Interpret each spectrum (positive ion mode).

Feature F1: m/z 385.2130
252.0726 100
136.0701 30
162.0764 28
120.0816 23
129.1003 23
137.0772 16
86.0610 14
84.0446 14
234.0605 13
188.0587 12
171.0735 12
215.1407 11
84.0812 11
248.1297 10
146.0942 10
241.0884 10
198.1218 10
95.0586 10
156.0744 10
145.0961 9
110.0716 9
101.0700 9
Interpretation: Low-mass fragments fit 120.0816 C8H10N+, 101.0700 C4H9N2O+, 86.0610 C4H8NO+, 84.0812 C5H10N+, 84.0446 C4H6NO+. Commonly read as 120.0816 (phenylalanine immonium), though other structures fit. Formula: undetermined. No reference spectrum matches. It comes off at 102 s.

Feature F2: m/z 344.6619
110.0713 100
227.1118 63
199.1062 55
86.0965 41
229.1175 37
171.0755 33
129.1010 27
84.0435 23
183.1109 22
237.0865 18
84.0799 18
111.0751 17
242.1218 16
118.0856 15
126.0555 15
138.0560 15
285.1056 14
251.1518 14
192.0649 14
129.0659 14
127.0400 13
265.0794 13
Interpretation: Low-mass fragments fit 126.0555 C6H8NO2+, 118.0856 C5H12NO2+, 86.0965 C5H12N+, 84.0799 C5H10N+, 84.0435 C4H6NO+. Commonly read as 86.0965 (leucine or isoleucine immonium), 84.0799 (lysine or pipecolate immonium), 84.0435 (glutamate or glutamine fragment), though other structures fit. Formula: undetermined. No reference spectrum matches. It comes off at 103 s.

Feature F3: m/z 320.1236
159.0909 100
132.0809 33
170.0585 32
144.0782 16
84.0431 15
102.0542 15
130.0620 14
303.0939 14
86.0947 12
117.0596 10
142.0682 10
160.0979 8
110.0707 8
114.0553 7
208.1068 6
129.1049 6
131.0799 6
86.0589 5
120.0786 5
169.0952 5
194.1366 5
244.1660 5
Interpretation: Ion C15H18N3O5+, likely [M+H]+ of C15H17N3O5; structure open. This scan alone may not settle the call. It comes off at 103 s.
Chance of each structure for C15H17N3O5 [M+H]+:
Tryptophyl-Aspartate, NC(Cc1c[nH]c2ccccc12)C(=O)NC(CC(=O)O)C(=O)O (31%)
CC(NC(=O)C(N)Cc1c[nH]c2ccccc12)(C(=O)O)C(=O)O (in silico) (5%)
aspartyltryptophan, NC(CC(=O)O)C(=O)NC(Cc1c[nH]c2ccccc12)C(=O)O (3%)
not listed (61%)

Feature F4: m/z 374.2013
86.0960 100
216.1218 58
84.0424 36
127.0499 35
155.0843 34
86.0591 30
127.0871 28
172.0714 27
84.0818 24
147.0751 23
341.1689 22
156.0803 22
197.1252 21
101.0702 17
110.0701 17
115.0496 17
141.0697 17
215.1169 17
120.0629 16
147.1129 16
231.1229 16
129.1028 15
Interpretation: Low-mass fragments fit 172.0714 C6H10N3O3+, 127.0871 C6H11N2O+, 127.0499 C5H7N2O2+, 86.0960 C5H12N+, 86.0591 C4H8NO+. Commonly read as 86.0960 (leucine or isoleucine immonium), though other structures fit. Formula: undetermined. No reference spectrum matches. It comes off at 104 s.

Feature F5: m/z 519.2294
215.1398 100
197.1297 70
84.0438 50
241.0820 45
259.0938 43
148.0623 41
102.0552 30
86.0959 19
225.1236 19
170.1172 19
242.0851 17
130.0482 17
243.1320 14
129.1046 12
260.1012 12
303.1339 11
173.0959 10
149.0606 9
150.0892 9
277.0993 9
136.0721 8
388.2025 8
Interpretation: Ion C21H35N4O11+, likely [M+H]+ of C21H34N4O11; structure open. Class: Polypeptides. This scan alone may not settle the call. It comes off at 105 s.
Chance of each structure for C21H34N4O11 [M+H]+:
CC(C)CC(NC(=O)C(N)CCC(=O)O)C(=O)NC(CCC(=O)O)C(=O)NC(CCC(=O)O)C(=O)O (in silico) (8%)
CCC(C)C(NC(=O)C(N)CCC(=O)O)C(=O)NC(CCC(=O)O)C(=O)NC(CCC(=O)O)C(=O)O (in silico) (4%)
not listed (88%)

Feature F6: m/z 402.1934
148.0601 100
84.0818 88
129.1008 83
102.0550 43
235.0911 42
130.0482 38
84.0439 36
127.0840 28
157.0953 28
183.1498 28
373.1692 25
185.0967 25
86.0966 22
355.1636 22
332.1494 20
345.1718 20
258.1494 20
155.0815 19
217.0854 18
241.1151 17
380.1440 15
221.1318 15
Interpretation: Low-mass fragments fit 102.0550 C4H8NO2+, 86.0966 C5H12N+, 84.0439 C4H6NO+. Commonly read as 86.0966 (leucine or isoleucine immonium), 84.0439 (glutamate or glutamine fragment), though other structures fit. Formula: undetermined. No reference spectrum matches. It comes off at 105 s.

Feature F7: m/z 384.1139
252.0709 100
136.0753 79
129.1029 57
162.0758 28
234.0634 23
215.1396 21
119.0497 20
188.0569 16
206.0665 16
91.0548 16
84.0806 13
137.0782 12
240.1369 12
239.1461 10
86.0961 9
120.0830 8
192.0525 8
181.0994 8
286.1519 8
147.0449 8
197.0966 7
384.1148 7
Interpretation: Mass differences fit C5H8O4 to 252.0709. Fragment formulas: 252.0709 C8H14NO8+, 162.0758 C6H12NO4+, 136.0753 C8H10NO+, 129.1029 C6H13N2O+. Likely S-N6-succinyladenosine, O=C(O)CC(Nc1ncnc2c1ncn2C1OC(CO)C(O)C1O)C(=O)O (C14H17N5O8, [M+H]+). Class: Purine nucleosides. It comes off at 105 s.
Chance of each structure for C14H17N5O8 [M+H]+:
S-N6-succinyladenosine, O=C(O)CC(Nc1ncnc2c1ncn2C1OC(CO)C(O)C1O)C(=O)O (78%)
not listed (22%)

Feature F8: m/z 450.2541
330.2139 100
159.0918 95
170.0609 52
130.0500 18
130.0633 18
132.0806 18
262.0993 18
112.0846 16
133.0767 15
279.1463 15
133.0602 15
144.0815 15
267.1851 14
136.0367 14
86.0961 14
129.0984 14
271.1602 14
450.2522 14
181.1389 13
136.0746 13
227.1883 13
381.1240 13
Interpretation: Low-mass fragments fit 159.0918 C10H11N2+, 144.0815 C10H10N+, 132.0806 C9H10N+, 130.0500 C5H8NO3+, 86.0961 C5H12N+. Commonly read as 159.0918 (tryptophan immonium), though other structures fit. Formula: undetermined. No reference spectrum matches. It comes off at 107 s.

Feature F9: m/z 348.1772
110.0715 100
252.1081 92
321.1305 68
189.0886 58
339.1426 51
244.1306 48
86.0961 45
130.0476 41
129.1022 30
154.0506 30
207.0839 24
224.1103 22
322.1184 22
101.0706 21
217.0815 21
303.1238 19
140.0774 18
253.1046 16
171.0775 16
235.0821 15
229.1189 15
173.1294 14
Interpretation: Ion formula probably C14H26N3O7+. This scan alone may not settle the call. It comes off at 107 s.

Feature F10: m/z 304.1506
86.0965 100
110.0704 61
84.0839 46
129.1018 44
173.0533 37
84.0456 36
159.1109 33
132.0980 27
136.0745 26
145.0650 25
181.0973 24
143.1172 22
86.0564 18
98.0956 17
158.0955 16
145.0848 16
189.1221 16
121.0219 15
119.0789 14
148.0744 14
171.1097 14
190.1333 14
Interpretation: The ion is C12H22N3O6+. This scan alone may not settle the call. It comes off at 108 s.

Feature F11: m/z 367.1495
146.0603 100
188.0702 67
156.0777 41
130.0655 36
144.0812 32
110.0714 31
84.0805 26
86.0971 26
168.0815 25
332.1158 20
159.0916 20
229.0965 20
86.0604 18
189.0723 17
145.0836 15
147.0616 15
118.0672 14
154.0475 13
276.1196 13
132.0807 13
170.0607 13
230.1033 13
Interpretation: Assigned ions: 188.0702 C11H10NO2+, 146.0603 C9H8NO+, 144.0812 C10H10N+, 130.0655 C9H8N+. Likely 1-beta-D-Glucopyranosyl-L-tryptophan, NC(Cc1cn(C2OC(CO)C(O)C(O)C2O)c2ccccc12)C(=O)O or a close isomer (C17H22N2O7, [M+H]+). It comes off at 110 s.
Chance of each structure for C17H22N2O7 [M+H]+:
1-beta-D-Glucopyranosyl-L-tryptophan, NC(Cc1cn(C2OC(CO)C(O)C(O)C2O)c2ccccc12)C(=O)O (32%)
Tryptophan 2-C-mannoside, NC(Cc1c(C2OC(CO)C(O)C(O)C2O)[nH]c2ccccc12)C(=O)O (25%)
NC(Cc1c[nH]c2ccccc12)C(=O)OC1C(O)OC(CO)C(O)C1O (5%)
O=C(O)C(Cc1c[nH]c2ccccc12)NC1OC(CO)C(O)C(O)C1O (3%)
not listed (35%)

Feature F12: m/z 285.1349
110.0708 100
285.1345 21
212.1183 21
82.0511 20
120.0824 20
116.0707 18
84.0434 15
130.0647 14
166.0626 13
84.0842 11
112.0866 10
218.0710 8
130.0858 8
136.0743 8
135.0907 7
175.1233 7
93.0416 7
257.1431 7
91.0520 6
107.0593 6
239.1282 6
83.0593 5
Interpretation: Fragment formulas: 212.1183 C13H14N3+, 110.0708 C5H8N3+. Ion formula probably C15H17N4O2+. It comes off at 111 s.
Chance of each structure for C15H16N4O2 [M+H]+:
CYCLO(-HIS-PHE), O=C1NC(Cc2cnc[nH]2)C(=O)NC1Cc1ccccc1 (38%)
not listed (62%)

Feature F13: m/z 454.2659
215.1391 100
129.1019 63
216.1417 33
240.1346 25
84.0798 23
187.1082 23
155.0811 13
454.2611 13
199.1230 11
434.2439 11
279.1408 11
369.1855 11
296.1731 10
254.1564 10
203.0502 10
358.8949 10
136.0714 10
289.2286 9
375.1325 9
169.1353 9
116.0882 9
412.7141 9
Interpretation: Ion C21H36N5O6+, likely [M+H]+ of C21H35N5O6; structure open. This scan alone may not settle the call. It comes off at 112 s.
Chance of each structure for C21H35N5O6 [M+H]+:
CC(C)C(NC(=O)C1CCCN1C(=O)C(CCCCN)NC(=O)C1CCC(=O)N1)C(=O)O (in silico) (20%)
not listed (80%)

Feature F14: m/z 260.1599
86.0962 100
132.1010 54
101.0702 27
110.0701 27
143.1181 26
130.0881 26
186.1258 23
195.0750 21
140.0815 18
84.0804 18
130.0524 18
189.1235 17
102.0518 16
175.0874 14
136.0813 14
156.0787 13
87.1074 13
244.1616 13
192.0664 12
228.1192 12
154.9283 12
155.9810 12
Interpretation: Assigned ions: 143.1181 C7H15N2O+, 132.1010 C6H14NO2+, 101.0702 C4H9N2O+, 86.0962 C5H12N+. Ion formula probably C11H22N3O4+. Class: Carboxylic acids and derivatives. It comes off at 112 s.
Chance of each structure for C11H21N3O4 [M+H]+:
Gly-Ala-Ile, CCC(C)C(NC(=O)C(C)NC(=O)CN)C(=O)O (14%)
Ala-Gly-Ile, CCC(C)C(NC(=O)CNC(=O)C(C)N)C(=O)O (10%)
not listed (76%)

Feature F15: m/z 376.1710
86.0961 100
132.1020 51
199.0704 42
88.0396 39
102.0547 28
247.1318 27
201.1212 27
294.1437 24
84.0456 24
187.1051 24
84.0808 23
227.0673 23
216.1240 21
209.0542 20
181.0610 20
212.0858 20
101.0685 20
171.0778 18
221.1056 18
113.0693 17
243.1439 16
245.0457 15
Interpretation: Peaks explained: 199.0704 C8H11N2O4+, 132.1020 C6H14NO2+, 86.0961 C5H12N+. Ion C15H26N3O8+, likely [M+H]+ of C15H25N3O8; structure open. It comes off at 113 s.
Chance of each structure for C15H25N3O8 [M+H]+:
Glu-Asp-Leu, CC(C)CC(NC(=O)C(CC(=O)O)NC(=O)C(N)CCC(=O)O)C(=O)O (19%)
Glu-Asp-Ile, CCC(C)C(NC(=O)C(CC(=O)O)NC(=O)C(N)CCC(=O)O)C(=O)O (14%)
Asp-Glu-Ile, CCC(C)C(NC(=O)C(CCC(=O)O)NC(=O)C(N)CC(=O)O)C(=O)O (11%)
Asp-Glu-Leu, CC(C)CC(NC(=O)C(CCC(=O)O)NC(=O)C(N)CC(=O)O)C(=O)O (8%)
Leu-Asp-Glu, CC(C)CC(N)C(=O)NC(CC(=O)O)C(=O)NC(CCC(=O)O)C(=O)O (3%)
not listed (45%)

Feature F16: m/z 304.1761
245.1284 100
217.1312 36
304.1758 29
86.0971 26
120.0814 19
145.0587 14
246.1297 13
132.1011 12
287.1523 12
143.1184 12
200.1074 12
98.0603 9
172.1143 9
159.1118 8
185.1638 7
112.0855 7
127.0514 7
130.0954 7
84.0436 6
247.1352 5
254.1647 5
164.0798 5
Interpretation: Fragments: 245.1284 C14H17N2O2+, 120.0814 C8H10N+, 86.0971 C5H12N+. Likely N=C(N)NCCCC1NC(=O)C(Cc2ccccc2)NC1=O or a close isomer (C15H21N5O2, [M+H]+). Class: Carboxylic acids and derivatives. It comes off at 114 s.
Chance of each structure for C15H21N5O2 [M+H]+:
N=C(N)NCCCC1NC(=O)C(Cc2ccccc2)NC1=O (73%)
not listed (27%)

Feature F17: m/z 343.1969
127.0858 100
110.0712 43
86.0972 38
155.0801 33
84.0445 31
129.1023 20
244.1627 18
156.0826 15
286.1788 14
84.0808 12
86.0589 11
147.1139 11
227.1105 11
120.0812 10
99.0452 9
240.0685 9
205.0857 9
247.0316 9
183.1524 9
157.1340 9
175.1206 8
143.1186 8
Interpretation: Ion formula probably C15H27N4O5+. This scan alone may not settle the call. It comes off at 115 s.

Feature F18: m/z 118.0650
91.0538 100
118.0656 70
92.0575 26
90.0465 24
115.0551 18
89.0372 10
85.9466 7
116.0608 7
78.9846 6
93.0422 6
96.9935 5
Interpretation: Mass differences fit HCN to 91.0538. The ion is C8H8N+. This scan alone may not settle the call. It comes off at 117 s.

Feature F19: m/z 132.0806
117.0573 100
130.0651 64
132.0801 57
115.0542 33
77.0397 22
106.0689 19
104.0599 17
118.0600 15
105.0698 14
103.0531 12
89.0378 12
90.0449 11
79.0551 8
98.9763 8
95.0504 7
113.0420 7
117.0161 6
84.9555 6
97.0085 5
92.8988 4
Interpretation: Mass differences fit NH3 to 115.0542, HCN to 105.0698. The ion is C9H10N+. This scan alone may not settle the call. It comes off at 117 s.

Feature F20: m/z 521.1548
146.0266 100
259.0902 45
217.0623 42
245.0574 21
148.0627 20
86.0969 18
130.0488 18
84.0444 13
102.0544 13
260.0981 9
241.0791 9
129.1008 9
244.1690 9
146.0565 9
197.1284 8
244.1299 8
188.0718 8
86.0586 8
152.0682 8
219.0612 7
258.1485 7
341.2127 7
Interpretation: Low-mass fragments fit 102.0544 C4H8NO2+, 86.0969 C5H12N+, 84.0444 C4H6NO+. Commonly read as 86.0969 (leucine or isoleucine immonium), though other structures fit. Formula: undetermined. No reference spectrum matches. It comes off at 119 s.

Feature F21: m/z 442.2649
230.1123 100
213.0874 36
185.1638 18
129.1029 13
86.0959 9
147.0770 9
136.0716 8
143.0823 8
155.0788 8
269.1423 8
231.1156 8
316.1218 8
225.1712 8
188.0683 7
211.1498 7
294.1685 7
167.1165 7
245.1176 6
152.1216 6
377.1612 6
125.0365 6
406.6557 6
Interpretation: Ion C20H36N5O6+, likely [M+H]+ of C20H35N5O6; structure open. This scan alone may not settle the call. It comes off at 120 s.
Chance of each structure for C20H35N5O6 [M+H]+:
CC(C)CC(N)C(=O)NC(C(=O)N1CCCC1C(=O)NC(CC(N)=O)C(=O)O)C(C)C (in silico) (8%)
CCC(C)C(N)C(=O)NC(C(=O)N1CCCC1C(=O)NC(CC(N)=O)C(=O)O)C(C)C (in silico) (5%)
not listed (87%)

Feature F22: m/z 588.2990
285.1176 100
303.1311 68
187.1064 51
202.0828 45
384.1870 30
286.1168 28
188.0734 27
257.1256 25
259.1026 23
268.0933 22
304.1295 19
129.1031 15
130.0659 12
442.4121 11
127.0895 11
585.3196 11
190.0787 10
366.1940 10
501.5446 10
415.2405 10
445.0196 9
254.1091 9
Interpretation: Ion formula probably C24H42N7O10+. This scan alone may not settle the call. It comes off at 120 s.

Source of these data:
Source: Cutibacterium acnes
Mass spectrometer: maXis
This injection: method: polar C18 reverse phase, positive ESI, maXis Q-ToF; extract: methanol; material: bacterial culture; strain: Propionibacterium acnes HL036PA2; time: 72 h anaerobic incubation; medium: reinforced clostridial medium with bile salts
Title: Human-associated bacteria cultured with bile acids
